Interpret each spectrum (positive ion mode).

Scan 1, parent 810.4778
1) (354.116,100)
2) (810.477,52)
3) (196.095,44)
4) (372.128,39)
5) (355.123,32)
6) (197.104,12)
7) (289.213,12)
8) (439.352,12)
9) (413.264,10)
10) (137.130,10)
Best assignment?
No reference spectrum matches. No confident formula. Elutes at 335 s.

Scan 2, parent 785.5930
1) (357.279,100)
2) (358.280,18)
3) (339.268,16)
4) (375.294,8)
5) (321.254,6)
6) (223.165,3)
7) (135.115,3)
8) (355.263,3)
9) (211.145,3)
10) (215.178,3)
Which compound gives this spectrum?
The ion is C48H81O8+. This scan alone may not settle the call. (p = 0.97). Elutes at 362 s.

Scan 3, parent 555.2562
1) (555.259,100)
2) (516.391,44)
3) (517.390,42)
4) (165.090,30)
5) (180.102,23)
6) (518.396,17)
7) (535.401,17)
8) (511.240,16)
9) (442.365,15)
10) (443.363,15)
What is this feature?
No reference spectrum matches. No confident formula. Elutes at 392 s.

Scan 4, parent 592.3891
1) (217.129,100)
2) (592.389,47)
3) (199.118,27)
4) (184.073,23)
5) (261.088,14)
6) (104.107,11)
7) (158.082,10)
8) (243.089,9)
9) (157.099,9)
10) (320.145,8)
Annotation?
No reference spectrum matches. No confident formula. Low-mass fragments fit 158.082 C7H12NO3+, 104.107 C5H14NO+. Elutes at 414 s.

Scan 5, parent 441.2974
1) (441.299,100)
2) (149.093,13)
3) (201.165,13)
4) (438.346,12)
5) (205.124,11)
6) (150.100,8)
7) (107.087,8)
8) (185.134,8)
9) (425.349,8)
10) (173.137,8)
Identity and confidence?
Tentatively Maxacalcitol, C=C1C(=CC=C2CCCC3(C)C2CCC3C(C)OCCC(C)(C)O)CC(O)CC1O (C26H42O4, [M+Na]+). Elutes at 490 s.

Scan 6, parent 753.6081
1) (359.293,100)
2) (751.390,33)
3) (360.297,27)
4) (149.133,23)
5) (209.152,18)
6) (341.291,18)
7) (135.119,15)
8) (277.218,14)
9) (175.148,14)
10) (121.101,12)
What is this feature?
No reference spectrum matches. No confident formula. Low-mass fragments fit 121.101 C9H13+. Elutes at 506 s.

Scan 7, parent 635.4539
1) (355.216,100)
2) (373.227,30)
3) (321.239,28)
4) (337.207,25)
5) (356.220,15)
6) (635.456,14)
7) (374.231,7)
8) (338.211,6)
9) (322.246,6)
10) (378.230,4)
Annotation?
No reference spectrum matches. Ranked ion formulas (unconfirmed): C36H64N2O5P+ (score 0.08, explains 98%). Elutes at 565 s.

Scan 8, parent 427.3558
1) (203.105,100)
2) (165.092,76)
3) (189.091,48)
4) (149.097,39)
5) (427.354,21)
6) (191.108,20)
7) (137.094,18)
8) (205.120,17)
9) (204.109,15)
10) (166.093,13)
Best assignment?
The ion is C29H47O2+. Another ion of the same compound would help confirm this. (p = 0.93). Elutes at 631 s.

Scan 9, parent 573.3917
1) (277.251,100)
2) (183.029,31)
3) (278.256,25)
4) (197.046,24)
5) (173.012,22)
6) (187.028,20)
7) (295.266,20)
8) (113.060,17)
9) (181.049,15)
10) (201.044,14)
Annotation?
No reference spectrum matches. No confident formula. Low-mass fragments fit 113.060 C6H9O2+. Elutes at 675 s.

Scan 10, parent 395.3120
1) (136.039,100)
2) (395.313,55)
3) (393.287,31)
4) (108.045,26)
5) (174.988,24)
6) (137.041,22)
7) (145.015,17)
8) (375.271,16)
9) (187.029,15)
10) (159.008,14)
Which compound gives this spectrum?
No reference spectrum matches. No confident formula. Low-mass fragments fit 108.045 C6H6NO+. Elutes at 683 s.

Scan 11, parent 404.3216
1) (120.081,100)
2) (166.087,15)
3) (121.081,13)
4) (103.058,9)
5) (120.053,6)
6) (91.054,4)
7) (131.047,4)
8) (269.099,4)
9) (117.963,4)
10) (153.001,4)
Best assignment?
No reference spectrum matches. No confident formula. Low-mass fragments fit 166.087 C9H12NO2+, 120.081 C8H10N+. Often a marker: 120.081 (phenylalanine immonium); isomers are possible. Elutes at 687 s.

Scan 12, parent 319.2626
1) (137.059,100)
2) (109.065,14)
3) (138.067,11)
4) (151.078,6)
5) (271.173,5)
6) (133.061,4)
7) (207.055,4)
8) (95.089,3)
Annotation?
Assigned ions: 137.059 C8H9O2+, 109.065 C7H9O+. Ion C21H35O2+, likely [M+H]+ of C21H34O2; structure open. (p = 0.77). Elutes at 714 s.
Possible structures for C21H34O2 [M+H]+ (probability): CCCCCCCCCCCCCCC1=CC(=O)C(C)=CC1=O (in silico) 0.12 | CCCCCCCCCCCCCCC1=CC(=O)C=C(C)C1=O (in silico) 0.03 | something else 0.85

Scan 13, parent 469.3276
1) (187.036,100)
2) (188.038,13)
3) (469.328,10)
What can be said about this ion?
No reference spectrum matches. Ranked ion formulas (unconfirmed): C23H50O7P+ (score 0.32, explains 94%). Elutes at 730 s.

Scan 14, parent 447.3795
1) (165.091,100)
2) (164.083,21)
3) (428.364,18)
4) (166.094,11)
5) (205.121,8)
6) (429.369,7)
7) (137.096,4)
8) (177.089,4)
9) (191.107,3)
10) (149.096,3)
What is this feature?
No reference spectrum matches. Ranked ion formulas (unconfirmed): C27H52NaO3+ (score 0.10, explains 81%). Elutes at 794 s.

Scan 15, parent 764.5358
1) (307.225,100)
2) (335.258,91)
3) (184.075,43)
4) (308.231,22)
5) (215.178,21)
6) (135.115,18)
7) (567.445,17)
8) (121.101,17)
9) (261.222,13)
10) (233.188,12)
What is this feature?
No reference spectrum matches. No confident formula. Low-mass fragments fit 121.101 C9H13+. Elutes at 809 s.

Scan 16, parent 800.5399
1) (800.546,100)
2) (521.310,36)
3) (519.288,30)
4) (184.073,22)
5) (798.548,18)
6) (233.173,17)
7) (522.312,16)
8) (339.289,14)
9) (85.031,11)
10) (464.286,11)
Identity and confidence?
Fragment formulas: 339.289 C21H39O3+, 184.073 C5H15NO4P+. Tentative composition C43H79NO10P+. Elutes at 890 s.

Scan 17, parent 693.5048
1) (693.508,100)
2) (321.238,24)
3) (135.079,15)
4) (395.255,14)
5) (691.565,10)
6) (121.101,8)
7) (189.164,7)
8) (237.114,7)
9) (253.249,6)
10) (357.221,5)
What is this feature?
Ion C42H70NaO6+, likely [M+Na]+ of C42H70O6; structure open. Class: Steroids and steroid derivatives. Another ion of the same compound would help confirm this. (p = 0.89). Elutes at 905 s.

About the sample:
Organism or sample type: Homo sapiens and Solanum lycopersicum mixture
MS platform: maXis
Study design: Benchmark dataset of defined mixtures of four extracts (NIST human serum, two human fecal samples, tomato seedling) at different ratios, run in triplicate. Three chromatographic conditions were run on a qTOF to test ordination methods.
Sample: material: mixture of human serum (NIST SRM 1950), human fecal extracts and tomato seedling extract; extract: 70/30 methanol/water, SPE Oasis HLB; serum percent: 20
Data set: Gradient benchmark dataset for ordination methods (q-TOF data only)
